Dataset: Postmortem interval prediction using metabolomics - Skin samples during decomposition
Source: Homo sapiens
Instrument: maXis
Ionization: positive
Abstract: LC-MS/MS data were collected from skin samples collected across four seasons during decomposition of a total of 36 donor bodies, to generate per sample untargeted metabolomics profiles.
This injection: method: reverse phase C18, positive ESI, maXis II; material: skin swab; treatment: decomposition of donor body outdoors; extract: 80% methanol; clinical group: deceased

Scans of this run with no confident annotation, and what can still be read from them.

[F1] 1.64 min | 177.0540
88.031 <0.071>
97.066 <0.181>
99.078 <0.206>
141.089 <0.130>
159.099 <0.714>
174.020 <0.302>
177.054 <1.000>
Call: Best ion formula, uncertain: C10H9O3+. This ion alone may not settle the call.

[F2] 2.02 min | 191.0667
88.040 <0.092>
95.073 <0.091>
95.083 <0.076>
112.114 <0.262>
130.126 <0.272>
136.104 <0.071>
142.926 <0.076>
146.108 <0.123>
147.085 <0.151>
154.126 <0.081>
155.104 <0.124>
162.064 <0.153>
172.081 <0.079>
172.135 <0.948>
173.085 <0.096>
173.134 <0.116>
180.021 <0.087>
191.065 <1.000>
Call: Small ions: 88.040 C3H6NO2+.

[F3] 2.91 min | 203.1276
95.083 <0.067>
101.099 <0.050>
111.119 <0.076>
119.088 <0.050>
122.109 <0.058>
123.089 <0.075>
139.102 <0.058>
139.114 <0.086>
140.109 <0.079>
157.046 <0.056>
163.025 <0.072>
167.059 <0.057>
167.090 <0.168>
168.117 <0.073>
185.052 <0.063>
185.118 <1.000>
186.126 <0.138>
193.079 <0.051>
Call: Best ion formula, uncertain: C10H19O4+.
Structure candidates for C10H18O4 [M+H]+, most likely first: Sebacic acid, O=C(O)CCCCCCCCC(=O)O 17% | not listed 83%

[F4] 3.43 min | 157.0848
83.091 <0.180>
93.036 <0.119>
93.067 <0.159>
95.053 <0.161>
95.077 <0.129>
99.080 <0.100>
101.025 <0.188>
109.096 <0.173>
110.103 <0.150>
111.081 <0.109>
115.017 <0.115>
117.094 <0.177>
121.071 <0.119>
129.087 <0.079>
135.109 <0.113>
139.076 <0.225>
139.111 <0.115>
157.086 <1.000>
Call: Best ion formula, uncertain: C8H13O3+. This scan alone may not settle the call. Some main peaks are unassigned, so the spectrum may be mixed.

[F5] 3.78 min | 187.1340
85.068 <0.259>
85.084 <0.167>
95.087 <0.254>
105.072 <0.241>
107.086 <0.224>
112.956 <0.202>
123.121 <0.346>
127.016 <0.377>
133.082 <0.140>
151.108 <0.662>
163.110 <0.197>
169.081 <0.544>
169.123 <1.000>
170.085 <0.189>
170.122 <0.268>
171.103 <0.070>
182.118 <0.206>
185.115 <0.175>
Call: Best ion formula, uncertain: C10H19O3+. This ion alone may not settle the call. Some main peaks are unassigned, so the spectrum may be mixed.

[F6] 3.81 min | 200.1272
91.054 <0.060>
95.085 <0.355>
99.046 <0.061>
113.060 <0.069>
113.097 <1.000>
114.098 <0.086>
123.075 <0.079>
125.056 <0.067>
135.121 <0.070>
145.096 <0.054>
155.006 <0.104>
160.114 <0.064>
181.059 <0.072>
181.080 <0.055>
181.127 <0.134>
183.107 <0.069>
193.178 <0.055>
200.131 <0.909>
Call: Tentative formulas, best first: C10H18NO3+, score 0.09.

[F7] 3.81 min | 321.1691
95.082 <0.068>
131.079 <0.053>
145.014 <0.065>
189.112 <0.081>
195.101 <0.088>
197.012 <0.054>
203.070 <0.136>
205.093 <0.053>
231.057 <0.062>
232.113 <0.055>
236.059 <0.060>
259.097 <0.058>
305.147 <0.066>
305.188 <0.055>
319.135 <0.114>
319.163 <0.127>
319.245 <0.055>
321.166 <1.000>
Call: Assigned ions: 259.097 C15H15O4+, 203.070 C12H11O3+, 195.101 C11H15O3+, 189.112 C9H17O4+, 145.014 C5H5O5+. Best ion formula, uncertain: C18H25O5+.

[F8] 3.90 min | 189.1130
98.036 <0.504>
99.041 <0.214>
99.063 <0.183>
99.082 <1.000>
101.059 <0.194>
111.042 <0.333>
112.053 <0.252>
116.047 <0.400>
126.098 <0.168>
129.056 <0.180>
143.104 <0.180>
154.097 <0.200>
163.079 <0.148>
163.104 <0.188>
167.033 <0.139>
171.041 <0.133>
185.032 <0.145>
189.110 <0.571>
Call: Best ion formula, uncertain: C9H17O4+. The call may need more than this one scan.
Structure candidates for C9H16O4 [M+H]+, most likely first: 6-oxo-6-propoxyhexanoic acid, CCCOC(=O)CCCCC(=O)O 14% | propyl 2,3-dihydroxy-4-methylpent-3-enoate, CCCOC(=O)C(O)C(O)=C(C)C 4% | not listed 82%

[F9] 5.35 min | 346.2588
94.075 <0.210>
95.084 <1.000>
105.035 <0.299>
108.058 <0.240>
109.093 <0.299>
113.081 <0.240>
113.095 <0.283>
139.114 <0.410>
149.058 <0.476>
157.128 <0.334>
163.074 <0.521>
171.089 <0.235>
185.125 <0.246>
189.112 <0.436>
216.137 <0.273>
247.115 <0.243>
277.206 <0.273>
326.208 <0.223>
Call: Small ions: 113.081 C4H9N4+.

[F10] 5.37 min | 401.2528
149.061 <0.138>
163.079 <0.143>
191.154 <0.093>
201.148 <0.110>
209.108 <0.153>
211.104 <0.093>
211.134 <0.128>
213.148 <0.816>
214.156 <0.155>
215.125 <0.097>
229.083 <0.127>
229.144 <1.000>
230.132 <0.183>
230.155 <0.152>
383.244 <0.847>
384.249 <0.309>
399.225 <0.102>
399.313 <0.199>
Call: Tentative formulas, best first: C22H33N4O3+, score 0.38. Losses from the precursor: H2O to 383.244.

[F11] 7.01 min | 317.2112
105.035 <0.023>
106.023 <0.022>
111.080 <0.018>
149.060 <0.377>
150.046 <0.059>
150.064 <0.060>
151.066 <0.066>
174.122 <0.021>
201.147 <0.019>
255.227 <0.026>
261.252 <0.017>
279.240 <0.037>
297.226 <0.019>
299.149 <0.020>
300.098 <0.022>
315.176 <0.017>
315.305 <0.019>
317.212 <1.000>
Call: Best ion formula, uncertain: C20H29O3+. This scan alone may not settle the call.

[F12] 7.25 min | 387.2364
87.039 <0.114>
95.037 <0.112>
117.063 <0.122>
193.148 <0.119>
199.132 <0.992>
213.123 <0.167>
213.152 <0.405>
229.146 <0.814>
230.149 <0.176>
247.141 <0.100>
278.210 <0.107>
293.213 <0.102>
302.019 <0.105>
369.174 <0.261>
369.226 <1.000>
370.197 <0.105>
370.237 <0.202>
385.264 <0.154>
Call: Tentative formulas, best first: C21H31N4O3+, score 0.09. Losses from the precursor: H2O to 369.226.

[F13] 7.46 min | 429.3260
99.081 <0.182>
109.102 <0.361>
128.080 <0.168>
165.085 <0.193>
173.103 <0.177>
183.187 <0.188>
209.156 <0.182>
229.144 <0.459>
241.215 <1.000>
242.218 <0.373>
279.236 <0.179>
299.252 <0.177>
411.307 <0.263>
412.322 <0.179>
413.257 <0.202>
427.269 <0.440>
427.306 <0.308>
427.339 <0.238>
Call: Small ions: 109.102 C8H13+.

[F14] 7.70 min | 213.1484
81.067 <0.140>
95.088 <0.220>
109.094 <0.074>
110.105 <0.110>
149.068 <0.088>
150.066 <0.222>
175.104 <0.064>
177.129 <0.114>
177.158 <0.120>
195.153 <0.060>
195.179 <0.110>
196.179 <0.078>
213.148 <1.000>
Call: Best ion formula, uncertain: C12H21O3+. The call may need more than this one scan.

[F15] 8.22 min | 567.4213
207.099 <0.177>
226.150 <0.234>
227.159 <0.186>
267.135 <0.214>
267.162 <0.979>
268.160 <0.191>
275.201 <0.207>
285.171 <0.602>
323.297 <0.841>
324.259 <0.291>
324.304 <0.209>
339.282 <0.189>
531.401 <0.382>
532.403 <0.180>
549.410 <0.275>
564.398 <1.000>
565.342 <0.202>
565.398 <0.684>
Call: Losses from the precursor: H2O to 549.410, 2 H2O to 531.401.

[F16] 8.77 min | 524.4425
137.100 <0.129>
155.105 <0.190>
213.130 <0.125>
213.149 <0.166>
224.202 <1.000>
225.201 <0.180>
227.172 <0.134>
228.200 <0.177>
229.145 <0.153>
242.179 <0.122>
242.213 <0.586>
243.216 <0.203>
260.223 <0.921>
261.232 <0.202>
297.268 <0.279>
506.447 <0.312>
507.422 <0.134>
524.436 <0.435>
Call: Losses from the precursor: NH3 to 507.422.

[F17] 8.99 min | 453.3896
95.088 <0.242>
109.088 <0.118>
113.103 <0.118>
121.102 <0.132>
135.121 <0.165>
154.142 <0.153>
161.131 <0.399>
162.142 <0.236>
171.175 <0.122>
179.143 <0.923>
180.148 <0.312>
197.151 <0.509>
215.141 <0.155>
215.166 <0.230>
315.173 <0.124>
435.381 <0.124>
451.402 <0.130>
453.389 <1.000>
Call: Best ion formula, uncertain: C28H53O4+. This scan alone may not settle the call.

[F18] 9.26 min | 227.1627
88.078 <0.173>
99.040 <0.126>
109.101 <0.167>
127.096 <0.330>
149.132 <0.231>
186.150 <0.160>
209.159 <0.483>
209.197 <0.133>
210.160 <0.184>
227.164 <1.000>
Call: Main product ions: 149.132 C11H17+, 109.101 C8H13+. Best ion formula, uncertain: C13H23O3+.
